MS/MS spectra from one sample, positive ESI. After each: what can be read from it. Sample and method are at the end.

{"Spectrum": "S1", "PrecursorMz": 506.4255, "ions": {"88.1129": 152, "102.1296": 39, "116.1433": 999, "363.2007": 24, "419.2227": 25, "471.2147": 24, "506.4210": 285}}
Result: By mass alone: 116.1433 C7H18N+, 88.1129 C5H14N+. Retention time: 9.8 min.

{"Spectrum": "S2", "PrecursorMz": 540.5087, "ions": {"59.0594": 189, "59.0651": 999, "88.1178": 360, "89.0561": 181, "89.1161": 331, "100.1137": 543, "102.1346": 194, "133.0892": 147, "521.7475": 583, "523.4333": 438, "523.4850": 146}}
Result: Losses from the precursor: NH3 to 523.4850. By mass alone: 100.1137 C6H14N+, 59.0594 C2H7N2+. Retention time: 5.5 min.

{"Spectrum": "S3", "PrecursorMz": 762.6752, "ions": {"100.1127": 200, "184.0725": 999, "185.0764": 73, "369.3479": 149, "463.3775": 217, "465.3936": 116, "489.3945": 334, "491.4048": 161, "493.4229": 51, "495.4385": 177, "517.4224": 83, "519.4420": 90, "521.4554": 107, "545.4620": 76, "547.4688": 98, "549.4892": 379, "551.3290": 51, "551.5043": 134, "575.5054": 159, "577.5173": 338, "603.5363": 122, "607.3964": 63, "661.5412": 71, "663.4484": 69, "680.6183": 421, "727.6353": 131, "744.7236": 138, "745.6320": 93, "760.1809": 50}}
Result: Losses from the precursor: H2O + NH3 to 727.6353. By mass alone: 100.1127 C6H14N+. Retention time: 9.4 min.

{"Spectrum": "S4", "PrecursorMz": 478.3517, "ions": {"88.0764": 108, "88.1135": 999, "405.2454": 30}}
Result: By mass alone: 88.1135 C5H14N+, 88.0764 C4H10NO+. Retention time: 7.3 min.

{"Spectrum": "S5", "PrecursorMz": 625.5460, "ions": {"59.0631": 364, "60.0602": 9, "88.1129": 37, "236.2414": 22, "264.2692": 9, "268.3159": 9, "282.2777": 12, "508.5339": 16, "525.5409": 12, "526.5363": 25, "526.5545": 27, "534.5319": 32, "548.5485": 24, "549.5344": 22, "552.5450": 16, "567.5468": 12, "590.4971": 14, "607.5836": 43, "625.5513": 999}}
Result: Ion formula probably C37H73N2O5+. Another ion of the same compound would help confirm this. Retention time: 7.4 min.

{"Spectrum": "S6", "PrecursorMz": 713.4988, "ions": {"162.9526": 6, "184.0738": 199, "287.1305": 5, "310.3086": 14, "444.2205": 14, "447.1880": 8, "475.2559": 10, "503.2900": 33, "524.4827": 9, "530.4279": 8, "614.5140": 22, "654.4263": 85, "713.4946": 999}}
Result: A weak lead: SM 32:1;O2, C37H75N2O6P, [M+K]+. Another ion of the same compound would help confirm this. Confidence 0.66. Retention time: 5.1 min.
Annotated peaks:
  310.3086 C20H40NO+
  475.2559 C22H45KO6P+
  503.2900 C24H49KO6P+
  524.4827 C36H62NO+
  654.4263 C34H66KNO6P+ (loss of C3H9N)
  713.4946 precursor

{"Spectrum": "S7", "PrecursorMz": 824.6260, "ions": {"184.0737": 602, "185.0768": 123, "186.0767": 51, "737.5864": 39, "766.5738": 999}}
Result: Ion formula probably C47H87NO8P+. Retention time: 6.5 min.
Annotated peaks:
  184.0737 C5H15NO4P+
  766.5738 C44H81NO7P+ (loss of C3H6O)

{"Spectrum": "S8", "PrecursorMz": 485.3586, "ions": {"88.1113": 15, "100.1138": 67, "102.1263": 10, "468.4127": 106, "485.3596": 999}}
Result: Ion formula probably C29H50NaO4+. Another ion of the same compound would help confirm this. Retention time: 5.0 min.

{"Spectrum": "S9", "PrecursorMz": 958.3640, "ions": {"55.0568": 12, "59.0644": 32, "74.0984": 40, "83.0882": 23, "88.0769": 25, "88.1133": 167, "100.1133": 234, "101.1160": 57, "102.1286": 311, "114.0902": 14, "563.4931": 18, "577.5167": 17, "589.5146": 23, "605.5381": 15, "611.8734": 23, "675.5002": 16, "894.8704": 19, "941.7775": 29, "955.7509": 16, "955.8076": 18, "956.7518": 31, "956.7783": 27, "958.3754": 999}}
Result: By mass alone: 102.1286 C6H16N+, 100.1133 C6H14N+, 88.1133 C5H14N+, 88.0769 C4H10NO+. Retention time: 10.4 min.

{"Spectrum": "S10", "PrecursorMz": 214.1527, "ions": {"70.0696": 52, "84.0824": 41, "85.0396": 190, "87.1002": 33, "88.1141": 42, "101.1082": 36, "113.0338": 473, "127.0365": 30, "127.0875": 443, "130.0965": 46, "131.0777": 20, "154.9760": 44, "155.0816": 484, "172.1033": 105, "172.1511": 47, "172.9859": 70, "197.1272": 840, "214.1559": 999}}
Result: Ion formula probably C10H20N3O2+. Confidence 0.74. Retention time: 4.9 min.
Annotated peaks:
  85.0396 C3H5N2O+
  101.1082 C5H13N2+
  113.0338 C4H5N2O2+
  127.0875 C6H11N2O+ (loss of C4H9NO)
  130.0965 C5H12N3O+ (loss of C5H8O)
  155.0816 C7H11N2O2+ (loss of C3H9N)
  197.1272 C10H17N2O2+ (loss of NH3)
  214.1559 precursor

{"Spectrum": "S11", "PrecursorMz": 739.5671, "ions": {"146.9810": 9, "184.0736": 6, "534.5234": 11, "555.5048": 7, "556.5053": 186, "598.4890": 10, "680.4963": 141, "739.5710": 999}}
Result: Likely formula C40H81N2O6P ([M+Na]+, ion C40H81N2NaO6P+). Likely class: Sphingolipids. Confidence 0.88. Retention time: 5.7 min.
Annotated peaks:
  680.4963 C37H72NNaO6P+ (loss of C3H9N)
  739.5710 precursor

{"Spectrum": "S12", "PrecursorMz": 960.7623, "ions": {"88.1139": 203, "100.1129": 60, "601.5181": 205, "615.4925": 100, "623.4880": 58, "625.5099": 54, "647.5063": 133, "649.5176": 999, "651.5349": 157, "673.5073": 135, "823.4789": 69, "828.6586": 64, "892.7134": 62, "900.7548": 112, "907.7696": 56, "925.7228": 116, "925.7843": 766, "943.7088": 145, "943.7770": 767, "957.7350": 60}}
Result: Losses from the precursor: H2O + NH3 to 925.7228. By mass alone: 100.1129 C6H14N+. Retention time: 9.7 min.

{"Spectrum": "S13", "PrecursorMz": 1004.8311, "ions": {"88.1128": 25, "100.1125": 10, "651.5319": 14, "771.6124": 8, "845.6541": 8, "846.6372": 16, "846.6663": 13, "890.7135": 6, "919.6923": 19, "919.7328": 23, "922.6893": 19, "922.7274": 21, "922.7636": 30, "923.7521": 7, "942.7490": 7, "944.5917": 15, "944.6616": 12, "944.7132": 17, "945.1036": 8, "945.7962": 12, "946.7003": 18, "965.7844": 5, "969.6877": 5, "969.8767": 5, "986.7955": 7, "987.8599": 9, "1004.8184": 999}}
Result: By mass alone: 100.1125 C6H14N+, 88.1128 C5H14N+. Retention time: 9.5 min.

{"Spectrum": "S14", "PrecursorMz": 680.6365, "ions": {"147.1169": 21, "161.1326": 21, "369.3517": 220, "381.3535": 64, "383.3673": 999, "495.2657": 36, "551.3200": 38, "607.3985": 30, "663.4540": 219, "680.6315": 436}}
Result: [M+NH4]+ of C46H78O2; probably SE 28:1/18:2, CCCCCC=CCC=CCCCCCCCC(=O)OC1CCC2(C)C(=CCC3C2CCC2(C)C(C(C)CCC(C)C(C)C)CCC32)C1 or a near isomer. Likely class: Steroids and steroid derivatives. Confidence 0.81. Retention time: 10.8 min.
Annotated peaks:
  369.3517 C27H45+
  381.3535 C28H45+
  383.3673 C28H47+
  680.6315 precursor
Chance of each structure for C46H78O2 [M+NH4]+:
  SE 28:1/18:2, CCCCCC=CCC=CCCCCCCCC(=O)OC1CCC2(C)C(=CCC3C2CCC2(C)C(C(C)CCC(C)C(C)C)CCC32)C1 (46%)
  CCCCCC=CCC=CCCCCCCCC(=O)OC1CCC2(C)C(=CCC3(C)C2CCC2(C)C(C(C)CCCC(C)C)CCC23)C1 (12%)
  CCCCCC=CCC=CCCCCCCCC(=O)OC1CCC2(C)C(=CCC3C2CCC2(C)C(C(C)CCCCC(C)C)CCC32)C1 (4%)
  none of these (38%)

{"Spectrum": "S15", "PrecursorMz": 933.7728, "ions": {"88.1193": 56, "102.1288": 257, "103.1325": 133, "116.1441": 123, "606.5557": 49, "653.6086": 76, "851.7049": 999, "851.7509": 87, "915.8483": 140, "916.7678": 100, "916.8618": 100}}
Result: By mass alone: 116.1441 C7H18N+, 102.1288 C6H16N+. Retention time: 10.2 min.

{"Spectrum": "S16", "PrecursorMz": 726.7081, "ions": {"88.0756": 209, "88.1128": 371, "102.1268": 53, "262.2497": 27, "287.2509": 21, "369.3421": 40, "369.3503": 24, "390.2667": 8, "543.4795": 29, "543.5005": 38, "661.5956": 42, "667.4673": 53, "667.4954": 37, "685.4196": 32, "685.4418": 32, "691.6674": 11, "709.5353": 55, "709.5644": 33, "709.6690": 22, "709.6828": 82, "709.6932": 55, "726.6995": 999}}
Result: Ranked ion formulas (unconfirmed): C49H92NO2+ (score 0.76, explains 58%). Assuming C49H92NO2+: fragments: 709.6932 C49H89O2+, 709.6828 C49H89O2+, 369.3503 C27H45+. Losses from the precursor: NH3 to 709.6828. Retention time: 11.1 min.

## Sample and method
Organism or sample type: Homo sapiens
Sample metadata: treatment: rest; material: plasma; clinical group: scleroderma with PAH; method: reversed-phase LC-MS, positive mode, QTOF
Dataset: Metabolomics Workbench ST000763 - GNPS - Untargeted metabolomics and lipidomics of scleroderma PAH discovery cohort
Accession: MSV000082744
